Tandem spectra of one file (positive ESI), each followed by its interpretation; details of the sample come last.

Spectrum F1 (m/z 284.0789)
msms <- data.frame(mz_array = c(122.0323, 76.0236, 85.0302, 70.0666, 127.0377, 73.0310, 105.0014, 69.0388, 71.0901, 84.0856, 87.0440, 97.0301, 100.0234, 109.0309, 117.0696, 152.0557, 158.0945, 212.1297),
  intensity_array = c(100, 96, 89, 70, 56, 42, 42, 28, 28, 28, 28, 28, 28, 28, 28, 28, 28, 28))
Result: By mass alone: 87.0440 C4H7O2+, 85.0302 C4H5O2+, 70.0666 C4H8N+. Often a marker: 70.0666 (proline immonium); isomers are possible. Observed at 6.8 min.

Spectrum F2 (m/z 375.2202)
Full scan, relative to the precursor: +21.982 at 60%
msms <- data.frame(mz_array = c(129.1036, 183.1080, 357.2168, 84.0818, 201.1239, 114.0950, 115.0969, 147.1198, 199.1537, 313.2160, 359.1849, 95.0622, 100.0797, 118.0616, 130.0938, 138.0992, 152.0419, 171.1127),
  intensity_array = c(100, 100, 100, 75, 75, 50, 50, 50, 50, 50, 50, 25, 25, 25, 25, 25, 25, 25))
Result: Precursor loses H2O to 357.2168. By mass alone: 95.0622 C5H7N2+, 84.0818 C5H10N+. Often a marker: 84.0818 (lysine or pipecolate immonium); isomers are possible. Observed at 6.7 min.

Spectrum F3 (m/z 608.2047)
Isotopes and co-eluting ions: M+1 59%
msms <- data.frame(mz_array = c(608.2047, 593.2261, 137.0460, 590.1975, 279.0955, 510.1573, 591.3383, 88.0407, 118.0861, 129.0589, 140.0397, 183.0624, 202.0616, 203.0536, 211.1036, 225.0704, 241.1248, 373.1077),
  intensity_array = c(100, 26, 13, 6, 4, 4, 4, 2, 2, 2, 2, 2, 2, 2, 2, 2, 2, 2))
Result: Precursor loses H2O to 590.1975. By mass alone: 118.0861 C5H12NO2+, 88.0407 C3H6NO2+. Observed at 6.7 min.

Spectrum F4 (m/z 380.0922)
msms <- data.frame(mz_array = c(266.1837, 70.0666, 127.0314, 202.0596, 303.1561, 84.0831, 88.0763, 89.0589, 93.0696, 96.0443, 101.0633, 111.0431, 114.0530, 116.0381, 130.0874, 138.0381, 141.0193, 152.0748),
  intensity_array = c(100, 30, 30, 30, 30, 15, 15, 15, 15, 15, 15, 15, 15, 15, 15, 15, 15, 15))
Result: By mass alone: 89.0589 C4H9O2+, 88.0763 C4H10NO+, 84.0831 C5H10N+, 70.0666 C4H8N+. Often a marker: 89.0589 (polyethylene glycol unit), 84.0831 (lysine or pipecolate immonium), 70.0666 (proline immonium); isomers are possible. The spectrum may be mixed. Observed at 6.7 min.

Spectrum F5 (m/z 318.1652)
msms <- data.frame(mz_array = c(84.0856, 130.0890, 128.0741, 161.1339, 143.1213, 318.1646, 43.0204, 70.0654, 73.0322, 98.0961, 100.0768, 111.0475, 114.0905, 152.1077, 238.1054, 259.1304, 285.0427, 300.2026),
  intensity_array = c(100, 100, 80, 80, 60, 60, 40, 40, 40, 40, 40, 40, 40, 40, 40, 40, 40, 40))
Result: By mass alone: 161.1339 C12H17+, 98.0961 C6H12N+, 70.0654 C4H8N+. Often a marker: 70.0654 (proline immonium); isomers are possible. Observed at 6.8 min.

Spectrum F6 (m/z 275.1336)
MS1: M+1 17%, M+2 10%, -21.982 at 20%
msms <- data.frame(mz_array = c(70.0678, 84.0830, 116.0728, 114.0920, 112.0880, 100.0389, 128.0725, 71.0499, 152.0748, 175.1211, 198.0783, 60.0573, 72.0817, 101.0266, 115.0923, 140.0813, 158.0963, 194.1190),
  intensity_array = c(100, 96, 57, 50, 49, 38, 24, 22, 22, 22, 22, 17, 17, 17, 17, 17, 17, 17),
  annotation = c(NA, "C5H10N+", "C5H10NO2+", "C6H12NO+", "C5H10N3+", NA, "C6H10NO2+", "C4H7O+", NA, "C6H15N4O2+", "C9H12NO4+", NA, "C4H10N+", NA, NA, NA, NA, NA))
Result: Composition C10H19N4O5+; not identified further. Estimated probability 1.00. Observed at 6.8 min.

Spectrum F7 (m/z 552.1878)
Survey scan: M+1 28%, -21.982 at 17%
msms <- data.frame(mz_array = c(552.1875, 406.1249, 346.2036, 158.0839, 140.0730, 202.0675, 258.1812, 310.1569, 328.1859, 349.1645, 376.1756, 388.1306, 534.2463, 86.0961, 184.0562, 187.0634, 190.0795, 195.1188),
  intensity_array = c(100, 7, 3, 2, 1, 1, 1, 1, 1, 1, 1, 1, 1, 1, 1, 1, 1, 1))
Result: By mass alone: 140.0730 C7H10NO2+, 86.0961 C5H12N+. Observed at 6.8 min.

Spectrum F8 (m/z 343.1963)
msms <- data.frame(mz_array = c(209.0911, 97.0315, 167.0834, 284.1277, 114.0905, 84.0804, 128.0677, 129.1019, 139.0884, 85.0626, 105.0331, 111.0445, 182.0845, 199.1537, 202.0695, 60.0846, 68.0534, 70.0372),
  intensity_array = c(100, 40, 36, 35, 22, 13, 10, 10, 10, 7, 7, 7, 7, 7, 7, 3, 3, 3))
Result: Precursor loses C3H9N to 284.1277. By mass alone: 84.0804 C5H10N+. Observed at 6.8 min.

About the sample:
Species: Haliotis discus hannai
Mass spectrometer: ABI Sciex 5600 TripleTOF
Study design: Juvenile Pacific abalone were acclimated at 10 °C or 30 °C for 62 days, then exposed to acute 31 °C heat stress. Hepatopancreas metabolomes were compared before and after heat exposure to study metabolic adaptation to heat.
Method: positive ion mode, HILIC
Acclimation: 30 °C for 62 days
Material: hepatopancreas
Treatment: 31 °C acute heat for 3 hours
Sample: heat exposure: group H exposure to 31°C for 3hours
Data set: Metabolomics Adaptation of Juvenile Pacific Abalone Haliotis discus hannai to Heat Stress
